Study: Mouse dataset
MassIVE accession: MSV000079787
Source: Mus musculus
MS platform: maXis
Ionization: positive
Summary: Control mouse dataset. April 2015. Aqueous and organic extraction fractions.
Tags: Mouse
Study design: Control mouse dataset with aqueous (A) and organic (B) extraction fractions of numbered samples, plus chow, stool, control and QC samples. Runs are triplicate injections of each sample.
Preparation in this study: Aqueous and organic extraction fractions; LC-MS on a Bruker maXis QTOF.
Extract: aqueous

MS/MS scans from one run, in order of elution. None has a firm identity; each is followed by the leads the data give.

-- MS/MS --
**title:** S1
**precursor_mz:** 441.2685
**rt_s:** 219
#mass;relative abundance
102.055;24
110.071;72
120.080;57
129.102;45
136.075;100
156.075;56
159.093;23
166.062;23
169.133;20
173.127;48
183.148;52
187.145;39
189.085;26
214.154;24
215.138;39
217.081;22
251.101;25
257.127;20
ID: Fragments with one fitting formula: 102.055 C4H8NO2+.

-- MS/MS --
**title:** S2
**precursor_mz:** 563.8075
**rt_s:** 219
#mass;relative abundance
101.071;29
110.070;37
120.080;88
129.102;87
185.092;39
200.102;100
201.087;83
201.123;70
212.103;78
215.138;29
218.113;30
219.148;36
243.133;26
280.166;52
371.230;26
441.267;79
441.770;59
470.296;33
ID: Fragments with one fitting formula: 110.070 C5H8N3+, 101.071 C4H9N2O+. Commonly read as 110.070 (histidine immonium), though other structures fit.

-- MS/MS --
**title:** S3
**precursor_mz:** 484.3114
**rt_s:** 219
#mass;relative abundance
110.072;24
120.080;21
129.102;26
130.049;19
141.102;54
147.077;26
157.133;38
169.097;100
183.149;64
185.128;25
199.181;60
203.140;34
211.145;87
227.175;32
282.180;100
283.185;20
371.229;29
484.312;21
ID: Likely formula C23H41N5O6 ([M+H]+, ion C23H42N5O6+). Likely class: Polypeptides. This scan alone may not settle the call. Confidence 0.88.
Annotated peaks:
m/z 141.102 C7H13N2O+
m/z 147.077 C5H11N2O3+
m/z 157.133 C8H17N2O+
m/z 169.097 C8H13N2O2+
m/z 183.149 C10H19N2O+
m/z 185.128 C9H17N2O2+
m/z 199.181 C11H23N2O+
m/z 203.140 C9H19N2O3+
m/z 211.145 C11H19N2O2+
m/z 227.175 C12H23N2O2+
m/z 282.180 C14H24N3O3+
m/z 371.229 C17H31N4O5+
m/z 484.312 precursor

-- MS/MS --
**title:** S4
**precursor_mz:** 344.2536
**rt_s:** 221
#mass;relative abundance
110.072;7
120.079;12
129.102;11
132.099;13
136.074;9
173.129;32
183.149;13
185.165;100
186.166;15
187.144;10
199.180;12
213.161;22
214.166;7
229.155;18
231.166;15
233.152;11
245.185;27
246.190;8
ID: [M+H]+ of C17H33N3O4; a weak lead is Val-Ile-Leu, CCC(C)C(NC(=O)C(N)C(C)C)C(=O)NC(CC(C)C)C(=O)O or something close to it. Likely class: Polypeptides. Confidence 0.51.
Candidates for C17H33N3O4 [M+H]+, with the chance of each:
Val-Ile-Ile, CCC(C)C(NC(=O)C(NC(=O)C(N)C(C)C)C(C)CC)C(=O)O (7%)
Val-Leu-Ile, CCC(C)C(NC(=O)C(CC(C)C)NC(=O)C(N)C(C)C)C(=O)O (7%)
Val-Ile-Leu, CCC(C)C(NC(=O)C(N)C(C)C)C(=O)NC(CC(C)C)C(=O)O (4%)
none of these (82%)
Annotated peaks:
m/z 110.072 C5H8N3+
m/z 173.129 C8H17N2O2+
m/z 183.149 C10H19N2O+
m/z 185.165 C10H21N2O+
m/z 187.144 C9H19N2O2+
m/z 199.180 C11H23N2O+
m/z 229.155 C11H21N2O3+
m/z 233.152 C15H21O2+
m/z 245.185 C12H25N2O3+ (C5H9NO lost)

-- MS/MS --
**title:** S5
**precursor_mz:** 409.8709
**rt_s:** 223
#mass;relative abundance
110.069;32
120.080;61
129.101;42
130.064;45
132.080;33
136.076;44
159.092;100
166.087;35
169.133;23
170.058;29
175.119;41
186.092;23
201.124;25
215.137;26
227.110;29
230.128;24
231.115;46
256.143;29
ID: Fragments with one fitting formula: 136.076 C8H10NO+, 132.080 C9H10N+, 130.064 C9H8N+. Commonly read as 136.076 (tyrosine immonium), 130.064 (indole methylene), though other structures fit.

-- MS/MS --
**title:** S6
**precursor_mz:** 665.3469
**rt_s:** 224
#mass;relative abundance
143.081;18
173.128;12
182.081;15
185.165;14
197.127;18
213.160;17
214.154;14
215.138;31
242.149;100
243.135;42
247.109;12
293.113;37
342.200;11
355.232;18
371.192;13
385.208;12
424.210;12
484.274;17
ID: Ion formula probably C31H49N6O10+. Confidence 0.54.
Annotated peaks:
m/z 143.081 C6H11N2O2+
m/z 173.128 C8H17N2O2+
m/z 182.081 C9H12NO3+
m/z 185.165 C10H21N2O+
m/z 197.127 C10H17N2O2+
m/z 213.160 C11H21N2O2+
m/z 214.154 C10H20N3O2+
m/z 215.138 C10H19N2O3+
m/z 242.149 C11H20N3O3+
m/z 243.135 C12H15N6+
m/z 247.109 C16H13N3+•
m/z 342.200 C16H28N3O5+
m/z 424.210 C25H30NO5+
m/z 484.274 C22H38N5O7+

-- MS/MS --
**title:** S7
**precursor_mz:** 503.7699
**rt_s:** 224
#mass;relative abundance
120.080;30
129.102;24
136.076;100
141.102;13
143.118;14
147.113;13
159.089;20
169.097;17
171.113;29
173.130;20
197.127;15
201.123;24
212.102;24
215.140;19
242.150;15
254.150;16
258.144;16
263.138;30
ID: Fragments with one fitting formula: 143.118 C7H15N2O+.

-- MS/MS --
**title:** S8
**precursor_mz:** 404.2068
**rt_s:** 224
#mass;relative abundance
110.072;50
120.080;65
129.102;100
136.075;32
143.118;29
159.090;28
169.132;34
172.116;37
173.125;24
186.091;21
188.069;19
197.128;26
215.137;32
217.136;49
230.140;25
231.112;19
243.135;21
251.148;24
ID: No annotation.

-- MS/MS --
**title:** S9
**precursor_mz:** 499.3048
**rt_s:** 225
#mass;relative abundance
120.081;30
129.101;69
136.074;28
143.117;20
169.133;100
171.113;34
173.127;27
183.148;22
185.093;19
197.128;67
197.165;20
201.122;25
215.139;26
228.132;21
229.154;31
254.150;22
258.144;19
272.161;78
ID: Unknown.

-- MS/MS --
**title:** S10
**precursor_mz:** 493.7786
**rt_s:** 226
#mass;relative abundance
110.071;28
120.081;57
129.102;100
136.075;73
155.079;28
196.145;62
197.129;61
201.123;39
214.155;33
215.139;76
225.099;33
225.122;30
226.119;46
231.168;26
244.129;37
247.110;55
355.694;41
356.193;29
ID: Fragments with one fitting formula: 110.071 C5H8N3+. Commonly read as 110.071 (histidine immonium), though other structures fit.

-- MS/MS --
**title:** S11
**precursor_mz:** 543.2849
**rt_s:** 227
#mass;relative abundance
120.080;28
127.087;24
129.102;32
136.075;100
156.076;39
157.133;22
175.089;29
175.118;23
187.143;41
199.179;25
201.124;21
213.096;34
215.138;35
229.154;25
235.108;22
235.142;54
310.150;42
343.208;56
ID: Fragments with one fitting formula: 127.087 C6H11N2O+.

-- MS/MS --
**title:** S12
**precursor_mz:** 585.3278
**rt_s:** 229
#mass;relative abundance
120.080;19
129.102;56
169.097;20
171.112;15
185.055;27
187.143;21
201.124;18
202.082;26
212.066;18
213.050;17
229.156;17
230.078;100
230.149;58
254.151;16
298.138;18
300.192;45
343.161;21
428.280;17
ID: No confident match or formula.

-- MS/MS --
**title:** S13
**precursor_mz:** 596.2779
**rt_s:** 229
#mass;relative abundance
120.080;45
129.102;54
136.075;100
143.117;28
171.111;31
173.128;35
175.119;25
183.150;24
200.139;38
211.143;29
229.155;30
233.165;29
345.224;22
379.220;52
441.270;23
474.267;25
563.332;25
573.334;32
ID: Unknown.

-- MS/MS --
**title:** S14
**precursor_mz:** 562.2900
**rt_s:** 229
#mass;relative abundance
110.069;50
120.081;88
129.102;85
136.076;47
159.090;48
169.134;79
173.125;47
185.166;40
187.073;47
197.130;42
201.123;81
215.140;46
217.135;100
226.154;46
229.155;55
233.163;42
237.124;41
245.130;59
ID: Fragments with one fitting formula: 169.134 C9H17N2O+, 136.076 C8H10NO+. Commonly read as 136.076 (tyrosine immonium), though other structures fit.

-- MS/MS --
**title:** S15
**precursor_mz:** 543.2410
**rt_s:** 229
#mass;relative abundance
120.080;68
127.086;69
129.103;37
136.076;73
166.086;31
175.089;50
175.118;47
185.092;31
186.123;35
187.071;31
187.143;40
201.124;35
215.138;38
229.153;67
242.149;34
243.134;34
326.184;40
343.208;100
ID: Fragments with one fitting formula: 136.076 C8H10NO+. Commonly read as 136.076 (tyrosine immonium), though other structures fit.

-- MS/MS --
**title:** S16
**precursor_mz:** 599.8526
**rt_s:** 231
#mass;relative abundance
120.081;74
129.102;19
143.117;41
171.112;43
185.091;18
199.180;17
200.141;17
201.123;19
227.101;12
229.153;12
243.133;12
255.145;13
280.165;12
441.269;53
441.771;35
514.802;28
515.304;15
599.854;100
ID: Not annotated.

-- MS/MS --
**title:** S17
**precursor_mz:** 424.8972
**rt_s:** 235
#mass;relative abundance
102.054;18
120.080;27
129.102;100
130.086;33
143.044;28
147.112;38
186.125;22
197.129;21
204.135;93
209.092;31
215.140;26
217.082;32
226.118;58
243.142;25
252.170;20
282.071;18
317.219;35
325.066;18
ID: Fragments with one fitting formula: 147.112 C6H15N2O2+, 143.044 C5H7N2O3+, 102.054 C4H8NO2+.

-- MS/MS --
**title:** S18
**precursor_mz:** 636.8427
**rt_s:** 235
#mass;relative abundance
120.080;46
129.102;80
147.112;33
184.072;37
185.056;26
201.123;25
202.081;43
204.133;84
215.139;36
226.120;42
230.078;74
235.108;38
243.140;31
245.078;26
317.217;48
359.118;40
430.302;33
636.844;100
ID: Fragments with one fitting formula: 147.112 C6H15N2O2+.

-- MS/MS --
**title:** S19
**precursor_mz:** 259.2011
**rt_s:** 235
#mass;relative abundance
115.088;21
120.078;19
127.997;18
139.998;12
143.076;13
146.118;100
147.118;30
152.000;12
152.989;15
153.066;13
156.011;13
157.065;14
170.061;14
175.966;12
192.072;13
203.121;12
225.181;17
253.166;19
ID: Fragments with one fitting formula: 146.118 C7H16NO2+.

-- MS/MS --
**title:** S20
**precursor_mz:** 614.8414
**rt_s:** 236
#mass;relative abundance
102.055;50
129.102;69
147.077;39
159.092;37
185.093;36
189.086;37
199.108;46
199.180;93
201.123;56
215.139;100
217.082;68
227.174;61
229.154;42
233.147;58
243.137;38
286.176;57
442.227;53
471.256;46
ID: Fragments with one fitting formula: 102.055 C4H8NO2+.

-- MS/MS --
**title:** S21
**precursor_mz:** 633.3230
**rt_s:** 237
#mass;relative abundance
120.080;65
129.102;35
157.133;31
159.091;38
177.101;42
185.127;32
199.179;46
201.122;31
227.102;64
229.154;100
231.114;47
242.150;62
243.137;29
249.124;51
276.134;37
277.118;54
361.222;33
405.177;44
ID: Fragments with one fitting formula: 159.091 C10H11N2+. Commonly read as 159.091 (tryptophan immonium), though other structures fit.

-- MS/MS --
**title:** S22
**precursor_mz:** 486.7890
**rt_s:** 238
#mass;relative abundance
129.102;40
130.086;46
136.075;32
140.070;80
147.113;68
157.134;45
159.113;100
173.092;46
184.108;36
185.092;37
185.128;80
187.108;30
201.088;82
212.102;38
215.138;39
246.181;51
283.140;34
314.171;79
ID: Fragments with one fitting formula: 157.134 C8H17N2O+, 130.086 C6H12NO2+.

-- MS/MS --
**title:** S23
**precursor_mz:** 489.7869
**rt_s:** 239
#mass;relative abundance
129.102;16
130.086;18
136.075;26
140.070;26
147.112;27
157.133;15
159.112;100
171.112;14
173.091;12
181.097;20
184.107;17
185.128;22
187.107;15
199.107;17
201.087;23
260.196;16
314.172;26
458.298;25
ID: Fragments with one fitting formula: 173.091 C7H13N2O3+, 147.112 C6H15N2O2+, 130.086 C6H12NO2+.

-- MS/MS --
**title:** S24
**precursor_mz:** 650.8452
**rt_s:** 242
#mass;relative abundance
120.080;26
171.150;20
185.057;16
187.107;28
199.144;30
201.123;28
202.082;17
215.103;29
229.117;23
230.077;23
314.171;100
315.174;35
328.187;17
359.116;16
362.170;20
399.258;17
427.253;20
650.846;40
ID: Fragments with one fitting formula: 171.150 C9H19N2O+.

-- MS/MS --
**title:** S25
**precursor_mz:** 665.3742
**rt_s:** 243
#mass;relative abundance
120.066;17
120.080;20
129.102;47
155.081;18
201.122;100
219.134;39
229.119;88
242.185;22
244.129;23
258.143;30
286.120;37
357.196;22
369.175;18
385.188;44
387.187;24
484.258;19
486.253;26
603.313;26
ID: Not annotated.
